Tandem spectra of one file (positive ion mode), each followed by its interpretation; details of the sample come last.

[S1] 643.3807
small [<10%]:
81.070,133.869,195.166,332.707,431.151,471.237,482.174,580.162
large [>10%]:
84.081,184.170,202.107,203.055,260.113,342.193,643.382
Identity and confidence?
Low-mass fragments fit 84.081 C5H10N+, 81.070 C6H9+. Observed at 1.9 min.

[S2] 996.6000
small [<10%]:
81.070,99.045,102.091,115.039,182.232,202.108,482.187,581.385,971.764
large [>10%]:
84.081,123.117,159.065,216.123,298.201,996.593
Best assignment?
Low-mass fragments fit 123.117 C9H15+, 115.039 C5H7O3+, 84.081 C5H10N+, 81.070 C6H9+. Possible markers: 84.081 (lysine or pipecolate immonium). Observed at 2.7 min.

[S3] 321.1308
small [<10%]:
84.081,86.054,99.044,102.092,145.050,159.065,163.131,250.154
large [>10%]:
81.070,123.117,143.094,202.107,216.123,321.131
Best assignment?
Low-mass fragments fit 123.117 C9H15+, 102.092 C5H12NO+, 99.044 C5H7O2+, 84.081 C5H10N+, 81.070 C6H9+. Possible markers: 84.081 (lysine or pipecolate immonium). Observed at 2.8 min.

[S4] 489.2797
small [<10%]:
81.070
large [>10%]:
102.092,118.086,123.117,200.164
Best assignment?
Ranked ion formulas (unconfirmed): C23H41N2O9+ 0.31. Low-mass fragments fit 123.117 C9H15+, 118.086 C5H12NO2+, 102.092 C5H12NO+, 81.070 C6H9+. Observed at 3.2 min.

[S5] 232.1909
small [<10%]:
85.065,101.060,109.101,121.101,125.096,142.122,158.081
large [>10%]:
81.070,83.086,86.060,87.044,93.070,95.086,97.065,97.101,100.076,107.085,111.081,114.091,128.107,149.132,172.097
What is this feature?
Ion formula probably C12H26NO3+. Observed at 3.8 min.
Peak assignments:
- 81.070 = C6H9+
- 83.086 = C6H11+
- 86.060 = C4H8NO+
- 87.044 = C4H7O2+
- 93.070 = C7H9+
- 95.086 = C7H11+
- 97.065 = C6H9O+
- 97.101 = C7H13+
- 100.076 = C5H10NO+
- 101.060 = C5H9O2+
- 107.085 = C8H11+
- 109.101 = C8H13+
- 111.081 = C7H11O+
- 114.091 = C6H12NO+
- 121.101 = C9H13+
- 125.096 = C8H13O+
- 128.107 = C7H14NO+
- 142.122 = C8H16NO+ (loss of C4H10O2)
- 149.132 = C11H17+ (loss of CH9NO3)

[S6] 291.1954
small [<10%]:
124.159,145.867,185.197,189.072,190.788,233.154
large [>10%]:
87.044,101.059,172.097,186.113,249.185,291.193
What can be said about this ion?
Ranked ion formulas (unconfirmed): C18H27O3+ 0.57. If right, neutral C18H26O3, [M+H]+. If C18H27O3+: assigned ions: 249.185 C16H25O2+, 101.059 C5H9O2+, 87.044 C4H7O2+. Precursor loses C2H2O to 249.185. Observed at 5.2 min.

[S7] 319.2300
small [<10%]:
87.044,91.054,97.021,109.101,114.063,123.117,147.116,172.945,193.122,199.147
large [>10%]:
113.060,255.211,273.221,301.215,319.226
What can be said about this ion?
Low-mass fragments fit 113.060 C6H9O2+, 109.101 C8H13+, 91.054 C7H7+, 87.044 C4H7O2+. Possible markers: 91.054 (benzyl or tropylium). Observed at 5.3 min.

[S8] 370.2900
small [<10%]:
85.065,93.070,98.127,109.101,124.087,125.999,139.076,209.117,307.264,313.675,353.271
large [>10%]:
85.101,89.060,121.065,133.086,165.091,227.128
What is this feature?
Low-mass fragments fit 133.086 C6H13O3+, 121.065 C8H9O+, 93.070 C7H9+, 89.060 C4H9O2+, 85.101 C6H13+. Possible markers: 133.086 (polyethylene glycol unit), 89.060 (polyethylene glycol unit). Observed at 5.4 min.

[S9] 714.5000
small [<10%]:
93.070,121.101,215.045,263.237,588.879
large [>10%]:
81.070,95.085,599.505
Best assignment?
Low-mass fragments fit 121.101 C9H13+, 95.085 C7H11+, 93.070 C7H9+, 81.070 C6H9+. Observed at 6.5 min.

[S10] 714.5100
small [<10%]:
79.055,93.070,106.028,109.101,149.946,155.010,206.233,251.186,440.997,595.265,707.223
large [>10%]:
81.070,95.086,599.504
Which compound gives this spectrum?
Ion formula probably C39H73NO8P+. This scan alone may not settle the call. Observed at 6.8 min.
Peak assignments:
- 79.055 = C6H7+
- 81.070 = C6H9+
- 93.070 = C7H9+
- 95.086 = C7H11+
- 109.101 = C8H13+
- 155.010 = C3H8O5P+
- 251.186 = C12H27O5+

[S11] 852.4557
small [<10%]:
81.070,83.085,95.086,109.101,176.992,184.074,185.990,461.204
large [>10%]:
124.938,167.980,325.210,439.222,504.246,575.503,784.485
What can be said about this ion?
Low-mass fragments fit 109.101 C8H13+, 95.086 C7H11+, 81.070 C6H9+. Observed at 7.7 min.

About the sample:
Source: Zea mays, Bacillus subtilis
Instrument: Q-Exactive
Preparation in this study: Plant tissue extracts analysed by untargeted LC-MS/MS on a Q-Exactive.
Run details: material: root; time: time point T4
Title: Corn Time Laps II
MassIVE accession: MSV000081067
